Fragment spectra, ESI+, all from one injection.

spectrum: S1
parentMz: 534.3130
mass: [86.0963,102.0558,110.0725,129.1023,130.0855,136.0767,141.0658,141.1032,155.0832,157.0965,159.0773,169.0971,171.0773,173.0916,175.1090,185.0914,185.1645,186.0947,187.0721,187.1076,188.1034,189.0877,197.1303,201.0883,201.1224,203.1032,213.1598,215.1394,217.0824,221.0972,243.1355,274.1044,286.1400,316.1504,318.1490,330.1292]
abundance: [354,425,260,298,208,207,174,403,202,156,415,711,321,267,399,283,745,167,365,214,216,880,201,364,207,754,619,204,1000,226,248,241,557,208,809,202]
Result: By mass alone: 171.0773 C7H11N2O3+, 159.0773 C6H11N2O3+, 141.1032 C7H13N2O+, 141.0658 C6H9N2O2+, 129.1023 C6H13N2O+, 102.0558 C4H8NO2+, 86.0963 C5H12N+. Retention 180 s.

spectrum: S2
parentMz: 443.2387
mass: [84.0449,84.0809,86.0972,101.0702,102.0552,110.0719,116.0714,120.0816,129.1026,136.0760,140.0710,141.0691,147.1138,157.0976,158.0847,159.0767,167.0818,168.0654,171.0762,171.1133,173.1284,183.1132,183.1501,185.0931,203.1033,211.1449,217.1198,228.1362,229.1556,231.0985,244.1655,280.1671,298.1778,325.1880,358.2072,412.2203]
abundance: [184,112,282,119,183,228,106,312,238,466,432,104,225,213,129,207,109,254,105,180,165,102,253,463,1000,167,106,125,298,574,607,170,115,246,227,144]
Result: By mass alone: 171.1133 C8H15N2O2+, 171.0762 C7H11N2O3+, 167.0818 C8H11N2O2+, 159.0767 C6H11N2O3+, 157.0976 C7H13N2O2+, 140.0710 C7H10NO2+, 136.0760 C8H10NO+, 129.1026 C6H13N2O+, 120.0816 C8H10N+, 116.0714 C5H10NO2+, 102.0552 C4H8NO2+, 86.0972 C5H12N+, 84.0809 C5H10N+, 84.0449 C4H6NO+. Retention 186 s.

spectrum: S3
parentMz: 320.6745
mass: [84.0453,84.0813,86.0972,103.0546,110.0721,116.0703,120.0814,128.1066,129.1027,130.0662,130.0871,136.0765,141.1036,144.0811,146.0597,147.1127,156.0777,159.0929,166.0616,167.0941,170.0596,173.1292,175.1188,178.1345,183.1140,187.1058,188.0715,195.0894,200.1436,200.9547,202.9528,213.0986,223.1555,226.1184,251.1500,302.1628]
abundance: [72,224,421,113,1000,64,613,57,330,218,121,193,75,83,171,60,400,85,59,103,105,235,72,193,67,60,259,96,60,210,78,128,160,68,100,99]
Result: By mass alone: 120.0814 C8H10N+, 116.0703 C5H10NO2+, 103.0546 C8H7+, 86.0972 C5H12N+, 84.0813 C5H10N+. Retention 188 s.

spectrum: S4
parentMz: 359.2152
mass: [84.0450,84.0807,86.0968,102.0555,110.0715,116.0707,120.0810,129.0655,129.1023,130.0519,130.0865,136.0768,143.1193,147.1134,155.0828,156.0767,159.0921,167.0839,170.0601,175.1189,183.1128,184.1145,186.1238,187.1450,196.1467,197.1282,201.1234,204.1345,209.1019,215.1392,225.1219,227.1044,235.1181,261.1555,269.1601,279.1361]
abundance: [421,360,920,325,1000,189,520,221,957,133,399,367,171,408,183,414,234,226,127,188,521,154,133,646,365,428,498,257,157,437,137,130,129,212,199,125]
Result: By mass alone: 159.0921 C10H11N2+, 156.0767 C6H10N3O2+, 147.1134 C6H15N2O2+, 130.0865 C6H12NO2+, 129.1023 C6H13N2O+, 129.0655 C5H9N2O2+, 120.0810 C8H10N+, 116.0707 C5H10NO2+, 110.0715 C5H8N3+, 102.0555 C4H8NO2+, 86.0968 C5H12N+, 84.0807 C5H10N+, 84.0450 C4H6NO+. Retention 197 s.

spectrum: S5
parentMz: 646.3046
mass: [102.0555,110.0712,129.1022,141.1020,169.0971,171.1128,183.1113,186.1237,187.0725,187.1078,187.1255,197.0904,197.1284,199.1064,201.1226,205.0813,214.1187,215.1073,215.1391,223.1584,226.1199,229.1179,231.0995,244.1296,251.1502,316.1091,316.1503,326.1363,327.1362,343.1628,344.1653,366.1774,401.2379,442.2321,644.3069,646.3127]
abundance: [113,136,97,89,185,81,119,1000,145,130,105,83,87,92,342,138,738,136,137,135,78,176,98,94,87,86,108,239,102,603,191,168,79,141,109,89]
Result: By mass alone: 110.0712 C5H8N3+, 102.0555 C4H8NO2+. Retention 192 s.

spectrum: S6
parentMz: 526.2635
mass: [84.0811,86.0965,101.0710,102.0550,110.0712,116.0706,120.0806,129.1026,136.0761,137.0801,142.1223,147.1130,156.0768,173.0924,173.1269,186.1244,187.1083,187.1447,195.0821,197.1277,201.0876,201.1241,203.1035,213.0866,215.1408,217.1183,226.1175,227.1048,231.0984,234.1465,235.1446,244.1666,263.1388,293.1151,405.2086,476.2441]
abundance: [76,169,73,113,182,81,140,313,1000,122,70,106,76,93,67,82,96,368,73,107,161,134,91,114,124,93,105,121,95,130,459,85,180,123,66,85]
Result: By mass alone: 173.0924 C7H13N2O3+, 156.0768 C6H10N3O2+, 147.1130 C6H15N2O2+, 136.0761 C8H10NO+, 129.1026 C6H13N2O+, 120.0806 C8H10N+, 116.0706 C5H10NO2+, 110.0712 C5H8N3+, 102.0550 C4H8NO2+, 101.0710 C4H9N2O+, 86.0965 C5H12N+, 84.0811 C5H10N+. Retention 195 s.

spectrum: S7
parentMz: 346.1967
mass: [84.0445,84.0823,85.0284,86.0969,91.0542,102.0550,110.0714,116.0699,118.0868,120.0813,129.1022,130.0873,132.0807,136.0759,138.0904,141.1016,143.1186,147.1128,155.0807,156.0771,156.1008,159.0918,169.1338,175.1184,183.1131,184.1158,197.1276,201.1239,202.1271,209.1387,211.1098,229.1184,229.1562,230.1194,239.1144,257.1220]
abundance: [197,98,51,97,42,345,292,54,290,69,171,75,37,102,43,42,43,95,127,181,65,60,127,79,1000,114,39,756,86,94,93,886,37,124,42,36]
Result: [M+H]+ of C15H27N3O6; a weak lead is Glu-Val-Val, CC(C)C(NC(=O)C(NC(=O)C(N)CCC(=O)O)C(C)C)C(=O)O or something close to it. Retention 180 s.
Possible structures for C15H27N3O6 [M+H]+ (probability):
Glu-Val-Val, CC(C)C(NC(=O)C(NC(=O)C(N)CCC(=O)O)C(C)C)C(=O)O, p=0.37
none of these, p=0.63
Peak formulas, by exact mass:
229.1184 C10H17N2O4+
209.1387 C9H21O5+
201.1239 C9H17N2O3+
183.1131 C9H15N2O2+
169.1338 C9H17N2O+
159.0918 C10H11N2+
156.0771 C6H10N3O2+
147.1128 C6H15N2O2+
143.1186 C7H15N2O+
141.1016 C7H13N2O+
136.0759 C8H10NO+
130.0873 C6H12NO2+
129.1022 C6H13N2O+
120.0813 C8H10N+
118.0868 C5H12NO2+
110.0714 C5H8N3+
102.0550 C4H8NO2+
91.0542 C7H7+
86.0969 C5H12N+
85.0284 C4H5O2+
84.0445 C4H6NO+

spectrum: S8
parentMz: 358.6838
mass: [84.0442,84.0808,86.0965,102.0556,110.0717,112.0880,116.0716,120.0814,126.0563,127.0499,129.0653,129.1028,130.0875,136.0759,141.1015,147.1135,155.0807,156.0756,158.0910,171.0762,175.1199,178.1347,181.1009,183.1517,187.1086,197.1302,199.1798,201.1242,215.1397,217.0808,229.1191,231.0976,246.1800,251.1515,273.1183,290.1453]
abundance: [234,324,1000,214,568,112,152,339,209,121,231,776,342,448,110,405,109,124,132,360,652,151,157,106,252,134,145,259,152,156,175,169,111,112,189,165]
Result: By mass alone: 147.1135 C6H15N2O2+, 136.0759 C8H10NO+, 129.1028 C6H13N2O+, 127.0499 C5H7N2O2+, 120.0814 C8H10N+, 110.0717 C5H8N3+, 102.0556 C4H8NO2+, 86.0965 C5H12N+, 84.0808 C5H10N+, 84.0442 C4H6NO+. Retention 182 s.

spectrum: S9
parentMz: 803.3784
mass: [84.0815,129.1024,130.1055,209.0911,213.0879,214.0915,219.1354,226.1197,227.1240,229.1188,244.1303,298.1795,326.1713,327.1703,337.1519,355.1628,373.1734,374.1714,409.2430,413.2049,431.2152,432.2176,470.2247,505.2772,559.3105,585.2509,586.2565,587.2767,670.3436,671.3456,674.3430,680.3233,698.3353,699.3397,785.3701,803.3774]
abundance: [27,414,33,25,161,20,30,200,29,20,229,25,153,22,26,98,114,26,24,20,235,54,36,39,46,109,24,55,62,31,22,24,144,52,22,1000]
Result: By mass alone: 129.1024 C6H13N2O+, 84.0815 C5H10N+. Retention 188 s.

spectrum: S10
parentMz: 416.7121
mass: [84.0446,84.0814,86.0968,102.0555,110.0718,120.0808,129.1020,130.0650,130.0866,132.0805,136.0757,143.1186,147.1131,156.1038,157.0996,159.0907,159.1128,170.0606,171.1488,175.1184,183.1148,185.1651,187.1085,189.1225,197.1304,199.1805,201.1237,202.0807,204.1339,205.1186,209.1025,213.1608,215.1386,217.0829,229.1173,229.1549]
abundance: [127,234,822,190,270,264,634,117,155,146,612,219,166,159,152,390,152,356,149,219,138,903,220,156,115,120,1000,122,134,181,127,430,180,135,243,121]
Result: By mass alone: 147.1131 C6H15N2O2+, 143.1186 C7H15N2O+, 136.0757 C8H10NO+, 132.0805 C9H10N+, 130.0866 C6H12NO2+, 130.0650 C9H8N+, 120.0808 C8H10N+, 110.0718 C5H8N3+, 102.0555 C4H8NO2+, 86.0968 C5H12N+, 84.0814 C5H10N+, 84.0446 C4H6NO+. Retention 194 s.

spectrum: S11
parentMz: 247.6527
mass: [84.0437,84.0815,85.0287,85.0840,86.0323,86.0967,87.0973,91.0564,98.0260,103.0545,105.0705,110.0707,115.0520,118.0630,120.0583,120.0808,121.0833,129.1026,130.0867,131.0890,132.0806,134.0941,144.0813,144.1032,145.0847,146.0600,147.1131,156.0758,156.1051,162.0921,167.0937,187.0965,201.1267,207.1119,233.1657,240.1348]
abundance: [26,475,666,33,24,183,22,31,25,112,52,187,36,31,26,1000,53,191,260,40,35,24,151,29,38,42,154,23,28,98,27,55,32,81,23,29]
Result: Not annotated. Retention 188 s.

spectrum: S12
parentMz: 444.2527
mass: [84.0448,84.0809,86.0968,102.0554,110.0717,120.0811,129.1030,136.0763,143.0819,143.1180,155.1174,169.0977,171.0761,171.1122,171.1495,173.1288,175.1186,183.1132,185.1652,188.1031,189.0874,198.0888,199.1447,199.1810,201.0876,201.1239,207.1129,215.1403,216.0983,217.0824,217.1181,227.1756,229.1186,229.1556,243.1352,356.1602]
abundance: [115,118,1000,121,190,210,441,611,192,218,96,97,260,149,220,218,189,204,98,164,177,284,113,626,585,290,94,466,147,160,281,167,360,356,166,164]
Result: By mass alone: 173.1288 C8H17N2O2+, 171.1495 C9H19N2O+, 171.0761 C7H11N2O3+, 169.0977 C8H13N2O2+, 143.1180 C7H15N2O+, 143.0819 C6H11N2O2+, 136.0763 C8H10NO+, 129.1030 C6H13N2O+, 120.0811 C8H10N+, 110.0717 C5H8N3+, 102.0554 C4H8NO2+, 86.0968 C5H12N+, 84.0809 C5H10N+, 84.0448 C4H6NO+. Tentative formulas, best first: C21H38N3O5S+ (96% of fragment height). Retention 201 s.

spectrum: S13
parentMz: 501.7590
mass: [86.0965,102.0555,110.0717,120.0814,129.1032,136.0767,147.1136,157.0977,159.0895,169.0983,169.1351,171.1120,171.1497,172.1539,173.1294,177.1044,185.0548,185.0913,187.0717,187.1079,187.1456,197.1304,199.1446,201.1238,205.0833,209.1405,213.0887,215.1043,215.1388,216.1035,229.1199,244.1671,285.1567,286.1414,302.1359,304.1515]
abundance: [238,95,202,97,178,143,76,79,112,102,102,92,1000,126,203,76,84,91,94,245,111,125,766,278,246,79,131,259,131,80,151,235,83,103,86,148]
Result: By mass alone: 171.1497 C9H19N2O+, 157.0977 C7H13N2O2+, 147.1136 C6H15N2O2+, 120.0814 C8H10N+, 110.0717 C5H8N3+, 102.0555 C4H8NO2+, 86.0965 C5H12N+. Retention 193 s.

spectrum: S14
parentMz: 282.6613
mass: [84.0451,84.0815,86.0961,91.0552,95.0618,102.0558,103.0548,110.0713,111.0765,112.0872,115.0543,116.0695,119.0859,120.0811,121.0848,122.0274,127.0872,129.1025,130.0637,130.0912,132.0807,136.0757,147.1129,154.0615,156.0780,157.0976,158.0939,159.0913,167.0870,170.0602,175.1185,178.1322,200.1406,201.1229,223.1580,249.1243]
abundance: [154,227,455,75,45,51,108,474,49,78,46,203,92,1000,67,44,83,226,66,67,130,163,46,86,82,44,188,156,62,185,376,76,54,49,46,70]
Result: Not annotated. Retention 180 s.

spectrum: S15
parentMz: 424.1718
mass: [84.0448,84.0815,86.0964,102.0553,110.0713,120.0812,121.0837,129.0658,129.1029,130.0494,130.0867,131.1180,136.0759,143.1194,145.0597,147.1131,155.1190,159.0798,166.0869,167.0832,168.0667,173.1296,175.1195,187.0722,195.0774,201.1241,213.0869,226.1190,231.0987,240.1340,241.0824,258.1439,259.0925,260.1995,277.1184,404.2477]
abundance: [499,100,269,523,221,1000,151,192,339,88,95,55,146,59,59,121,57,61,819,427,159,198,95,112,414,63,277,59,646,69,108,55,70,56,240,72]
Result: [M+H]+ of C19H25N3O8; a weak lead is Glu-Glu-Phe, NC(CCC(=O)O)C(=O)NC(CCC(=O)O)C(=O)NC(Cc1ccccc1)C(=O)O or something close to it. Likely class: Polypeptides. Retention 190 s.
Possible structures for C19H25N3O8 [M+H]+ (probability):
Glu-Glu-Phe, NC(CCC(=O)O)C(=O)NC(CCC(=O)O)C(=O)NC(Cc1ccccc1)C(=O)O, p=0.64
none of these, p=0.36
Peak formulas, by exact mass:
277.1184 C14H17N2O4+
259.0925 C10H15N2O6+
241.0824 C10H13N2O5+
240.1340 C11H18N3O3+
231.0987 C9H15N2O5+
226.1190 C10H16N3O3+
213.0869 C9H13N2O4+
201.1241 C9H17N2O3+
195.0774 C9H11N2O3+
187.0722 C7H11N2O4+
173.1296 C8H17N2O2+
168.0667 C8H10NO3+
166.0869 C9H12NO2+
155.1190 C8H15N2O+
147.1131 C6H15N2O2+
136.0759 C8H10NO+
131.1180 C6H15N2O+
130.0867 C6H12NO2+
130.0494 C5H8NO3+
129.1029 C6H13N2O+
129.0658 C5H9N2O2+
120.0812 C8H10N+
110.0713 C5H8N3+
102.0553 C4H8NO2+
86.0964 C5H12N+
84.0815 C5H10N+
84.0448 C4H6NO+

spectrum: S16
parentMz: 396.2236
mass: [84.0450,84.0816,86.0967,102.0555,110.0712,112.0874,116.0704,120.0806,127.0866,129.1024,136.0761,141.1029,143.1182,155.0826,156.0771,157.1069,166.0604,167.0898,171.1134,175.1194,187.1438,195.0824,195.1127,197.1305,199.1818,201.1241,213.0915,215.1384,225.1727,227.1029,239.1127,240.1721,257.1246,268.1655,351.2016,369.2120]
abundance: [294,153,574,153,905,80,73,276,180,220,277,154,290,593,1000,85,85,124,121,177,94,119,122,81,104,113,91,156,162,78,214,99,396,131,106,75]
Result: Neutral losses: CH3NO to 351.2016. By mass alone: 171.1134 C8H15N2O2+, 156.0771 C6H10N3O2+, 143.1182 C7H15N2O+, 141.1029 C7H13N2O+, 136.0761 C8H10NO+, 129.1024 C6H13N2O+, 127.0866 C6H11N2O+, 120.0806 C8H10N+, 116.0704 C5H10NO2+, 112.0874 C5H10N3+, 110.0712 C5H8N3+, 102.0555 C4H8NO2+, 86.0967 C5H12N+, 84.0816 C5H10N+, 84.0450 C4H6NO+. Retention 197 s.

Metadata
Species: Kyphosus
Acquired on: maXis
Preparation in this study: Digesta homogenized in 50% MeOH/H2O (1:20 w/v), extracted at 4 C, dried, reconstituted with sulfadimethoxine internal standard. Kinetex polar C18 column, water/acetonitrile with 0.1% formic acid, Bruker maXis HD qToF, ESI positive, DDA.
This injection: gut section: midgut 1; material: gut digesta; method: polar C18, ESI positive, DDA, maXis HD; extract: 50% MeOH/H2O
Project: Fishgut Samples from Kona June 2019
